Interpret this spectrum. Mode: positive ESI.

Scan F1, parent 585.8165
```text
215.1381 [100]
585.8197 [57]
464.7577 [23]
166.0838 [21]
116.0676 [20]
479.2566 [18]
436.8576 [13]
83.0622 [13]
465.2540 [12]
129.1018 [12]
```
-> Unknown. RT = 180 s

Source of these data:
Organism or sample type: Homo sapiens
MS platform: maXis
Material: sputum
Method: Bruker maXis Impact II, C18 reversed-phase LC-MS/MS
Extract: ethyl acetate and methanol
Clinical group: cystic fibrosis
Title: Longitudinal CF Sputum Samples
